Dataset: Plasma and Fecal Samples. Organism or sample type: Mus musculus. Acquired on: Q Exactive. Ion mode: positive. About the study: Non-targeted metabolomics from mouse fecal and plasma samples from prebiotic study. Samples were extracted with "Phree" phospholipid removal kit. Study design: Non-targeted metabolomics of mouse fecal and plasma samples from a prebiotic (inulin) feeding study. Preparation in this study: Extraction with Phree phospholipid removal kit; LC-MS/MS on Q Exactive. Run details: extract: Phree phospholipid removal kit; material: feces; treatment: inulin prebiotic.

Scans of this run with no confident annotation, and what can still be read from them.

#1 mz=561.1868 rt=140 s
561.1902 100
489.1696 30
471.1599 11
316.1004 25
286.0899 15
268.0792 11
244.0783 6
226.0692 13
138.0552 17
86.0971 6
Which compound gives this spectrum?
Likely formula C21H34N2O14 ([M+Na]+, ion C21H34N2NaO14+). Likely class: Organooxygen compounds.
Chance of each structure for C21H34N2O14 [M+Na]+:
- (DAG)(NAM)-None, CC(=O)NC1C(OC2C(CO)OC(O)C(NC(C)=O)C2OC(C)C(=O)O)OC(COC(C)=O)C(O)C1O (19%)
- CC(=O)NC1C(OC2C(CO)OC(O)C(NC(C)=O)C2OC(C)C(=O)O)OC(CO)C(OC(C)=O)C1O (in silico) (3%)
- none of these (78%)
Peaks:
- 86.0971 C5H12N+
- 138.0552 C7H8NO2+
- 226.0692 C8H13NNaO5+
- 268.0792 C10H15NNaO6+
- 286.0899 C10H17NNaO7+
- 316.1004 C11H19NNaO8+
- 489.1696 C18H30N2NaO12+
- 561.1902 C21H34N2NaO14+ (precursor)

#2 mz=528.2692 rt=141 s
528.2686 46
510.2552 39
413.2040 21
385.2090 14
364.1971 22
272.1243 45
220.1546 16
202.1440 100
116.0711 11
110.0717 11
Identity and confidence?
By mass alone: 116.0711 C5H10NO2+. No formula scored well. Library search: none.

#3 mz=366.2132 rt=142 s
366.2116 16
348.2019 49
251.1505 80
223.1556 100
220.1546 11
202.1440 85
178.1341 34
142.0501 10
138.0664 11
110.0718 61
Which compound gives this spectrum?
Likely formula C17H27N5O4 ([M+H]+, ion C17H28N5O4+). A better scan would help confirm this.
Chance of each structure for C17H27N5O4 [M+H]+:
- CC(C)CC(N)C(=O)NC(Cc1cnc[nH]1)C(=O)N1CCCC1C(=O)O (28%)
- CCC(C)C(N)C(=O)NC(Cc1cnc[nH]1)C(=O)N1CCCC1C(=O)O (12%)
- none of these (60%)
Peaks:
- 110.0718 C5H8N3+
- 138.0664 C6H8N3O+
- 142.0501 C6H8NO3+
- 178.1341 C10H16N3+
- 202.1440 C10H20NO3+
- 220.1546 C10H22NO4+
- 223.1556 C11H19N4O+
- 251.1505 C12H19N4O2+
- 348.2019 C17H26N5O3+
- 366.2116 C17H28N5O4+ (precursor)

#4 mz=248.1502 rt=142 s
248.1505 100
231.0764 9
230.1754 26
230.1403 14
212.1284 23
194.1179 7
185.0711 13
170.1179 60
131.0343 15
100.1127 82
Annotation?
Likely formula C11H21NO5 ([M+H]+, ion C11H22NO5+).
Chance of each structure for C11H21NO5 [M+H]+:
- O=C(O)CCC(NCCCCCCO)C(=O)O (in silico) (12%)
- CCCCCC(O)NC(CCC(=O)O)C(=O)O (in silico) (4%)
- none of these (84%)
Peaks:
- 100.1127 C6H14N+
- 131.0343 C5H7O4+
- 170.1179 C9H16NO2+
- 194.1179 C11H16NO2+
- 212.1284 C11H18NO3+
- 230.1403 C11H20NO4+
- 248.1505 C11H22NO5+ (precursor)

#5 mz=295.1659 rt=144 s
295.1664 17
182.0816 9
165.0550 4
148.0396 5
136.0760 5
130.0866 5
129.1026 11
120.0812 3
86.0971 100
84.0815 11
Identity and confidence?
[M+H]+ of C15H22N2O4; a weak lead is H-Leu-Tyr-OH, CC(C)CC(N)C(=O)NC(Cc1ccc(O)cc1)C(=O)O or something close to it. Likely class: Carboxylic acids and derivatives.
Chance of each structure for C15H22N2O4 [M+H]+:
- H-Leu-Tyr-OH, CC(C)CC(N)C(=O)NC(Cc1ccc(O)cc1)C(=O)O (54%)
- Ile-Tyr, CCC(C)C(N)C(=O)NC(Cc1ccc(O)cc1)C(=O)O (11%)
- none of these (35%)
Peaks:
- 84.0815 C5H10N+
- 86.0971 C5H12N+
- 129.1026 C6H13N2O+
- 130.0866 C6H12NO2+
- 136.0760 C8H10NO+
- 148.0396 C8H6NO2+
- 182.0816 C9H12NO3+
- 295.1664 C15H23N2O4+ (precursor)

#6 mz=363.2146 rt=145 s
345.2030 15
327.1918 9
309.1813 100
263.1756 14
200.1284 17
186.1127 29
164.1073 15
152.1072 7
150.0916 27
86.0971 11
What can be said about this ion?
Likely formula C16H30N2O7 ([M+H]+, ion C16H31N2O7+).
Peaks:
- 86.0971 C5H12N+
- 150.0916 C9H12NO+
- 152.1072 C9H14NO+
- 164.1073 C10H14NO+
- 186.1127 C9H16NO3+
- 200.1284 C10H18NO3+
- 263.1756 C15H23N2O2+
- 309.1813 C16H25N2O4+
- 327.1918 C16H27N2O5+
- 345.2030 C16H29N2O6+

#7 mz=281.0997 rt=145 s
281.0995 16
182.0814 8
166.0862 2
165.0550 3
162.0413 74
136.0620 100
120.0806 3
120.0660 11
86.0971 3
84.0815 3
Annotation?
Tentatively 3-hydroxy-2-(7H-purin-6-ylcarbamoylamino)butanoic acid, CC(O)C(NC(=O)Nc1ncnc2nc[nH]c12)C(=O)O (C10H12N6O4, [M+H]+).
Chance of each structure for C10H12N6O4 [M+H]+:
- 3-hydroxy-2-(7H-purin-6-ylcarbamoylamino)butanoic acid, CC(O)C(NC(=O)Nc1ncnc2nc[nH]c12)C(=O)O (66%)
- none of these (34%)
Peaks:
- 120.0660 C4H10NO3+
- 136.0620 C5H6N5+
- 162.0413 C6H4N5O+
- 281.0995 C10H13N6O4+ (precursor)

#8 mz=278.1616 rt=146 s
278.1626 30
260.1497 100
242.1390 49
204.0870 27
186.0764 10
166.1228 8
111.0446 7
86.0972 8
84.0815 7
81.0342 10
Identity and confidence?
Ion formula probably C12H24NO6+.
Peaks:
- 81.0342 C5H5O+
- 84.0815 C5H10N+
- 86.0972 C5H12N+
- 111.0446 C6H7O2+
- 166.1228 C10H16NO+
- 204.0870 C8H14NO5+
- 242.1390 C12H20NO4+
- 260.1497 C12H22NO5+
- 278.1626 C12H24NO6+ (precursor)

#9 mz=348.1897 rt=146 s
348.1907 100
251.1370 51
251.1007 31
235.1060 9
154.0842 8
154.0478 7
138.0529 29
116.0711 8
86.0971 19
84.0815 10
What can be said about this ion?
Likely formula C16H27N3O4 ([M+Na]+, ion C16H27N3NaO4+). A better scan would help confirm this.
Chance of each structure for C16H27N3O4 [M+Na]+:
- Ile-Pro-Pro, CCC(C)C(N)C(=O)N1CCCC1C(=O)N1CCCC1C(=O)O (31%)
- Leu-Pro-Pro, CC(C)CC(N)C(=O)N1CCCC1C(=O)N1CCCC1C(=O)O (28%)
- none of these (41%)
Peaks:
- 84.0815 C5H10N+
- 86.0971 C5H12N+
- 116.0711 C5H10NO2+
- 138.0529 C5H9NNaO2+
- 154.0478 C5H9NNaO3+
- 154.0842 C6H13NNaO2+
- 235.1060 C10H16N2NaO3+
- 251.1007 C10H16N2NaO4+
- 251.1370 C11H20N2NaO3+
- 348.1907 C16H27N3NaO4+ (precursor)

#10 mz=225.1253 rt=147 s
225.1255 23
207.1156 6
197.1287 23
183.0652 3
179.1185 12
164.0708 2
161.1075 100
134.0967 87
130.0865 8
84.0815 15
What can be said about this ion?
Tentatively 2-amino-6-(2-formylpyrrol-1-yl)hexanoic acid, NC(CCCCn1cccc1C=O)C(=O)O (C11H16N2O3, [M+H]+). Likely class: Carboxylic acids and derivatives.
Chance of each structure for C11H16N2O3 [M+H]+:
- 2-amino-6-(2-formylpyrrol-1-yl)hexanoic acid, NC(CCCCn1cccc1C=O)C(=O)O (53%)
- none of these (47%)
Peaks:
- 84.0815 C5H10N+
- 130.0865 C6H12NO2+
- 134.0967 C9H12N+
- 161.1075 C10H13N2+
- 179.1185 C10H15N2O+
- 197.1287 C10H17N2O2+
- 225.1255 C11H17N2O3+ (precursor)

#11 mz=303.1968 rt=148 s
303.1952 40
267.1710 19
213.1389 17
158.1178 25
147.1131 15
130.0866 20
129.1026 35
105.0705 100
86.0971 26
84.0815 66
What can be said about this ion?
By mass alone: 129.1026 C6H13N2O+, 105.0705 C8H9+, 86.0971 C5H12N+, 84.0815 C5H10N+. No formula scored well. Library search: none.

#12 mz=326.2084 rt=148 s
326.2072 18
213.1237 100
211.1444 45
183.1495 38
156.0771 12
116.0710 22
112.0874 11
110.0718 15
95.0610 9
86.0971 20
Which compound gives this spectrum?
[M+H]+ of C16H27N3O4; a weak lead is Ile-Pro-Pro, CCC(C)C(N)C(=O)N1CCCC1C(=O)N1CCCC1C(=O)O or something close to it. Likely class: Polypeptides.
Chance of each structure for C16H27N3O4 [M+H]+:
- Ile-Pro-Pro, CCC(C)C(N)C(=O)N1CCCC1C(=O)N1CCCC1C(=O)O (24%)
- Leu-Pro-Pro, CC(C)CC(N)C(=O)N1CCCC1C(=O)N1CCCC1C(=O)O (22%)
- none of these (54%)
Peaks:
- 86.0971 C5H12N+
- 95.0610 C5H7N2+
- 110.0718 C5H8N3+
- 112.0874 C5H10N3+
- 116.0710 C5H10NO2+
- 156.0771 C6H10N3O2+
- 183.1495 C10H19N2O+
- 211.1444 C11H19N2O2+
- 213.1237 C10H17N2O3+
- 326.2072 C16H28N3O4+ (precursor)

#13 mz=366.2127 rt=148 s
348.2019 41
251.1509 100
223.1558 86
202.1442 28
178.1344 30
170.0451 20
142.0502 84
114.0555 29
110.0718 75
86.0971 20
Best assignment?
Precursor loses H2O to 348.2019. By mass alone: 142.0502 C6H8NO3+, 114.0555 C5H8NO2+, 86.0971 C5H12N+. No formula scored well. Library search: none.

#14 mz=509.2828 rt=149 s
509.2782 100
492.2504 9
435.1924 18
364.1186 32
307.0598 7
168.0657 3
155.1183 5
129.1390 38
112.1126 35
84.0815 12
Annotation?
By mass alone: 129.1390 C7H17N2+, 112.1126 C7H14N+, 84.0815 C5H10N+. No formula scored well. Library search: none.

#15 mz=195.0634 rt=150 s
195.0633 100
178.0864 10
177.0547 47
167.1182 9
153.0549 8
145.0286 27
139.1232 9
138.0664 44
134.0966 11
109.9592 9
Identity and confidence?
By mass alone: 138.0664 C6H8N3O+. No formula scored well. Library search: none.
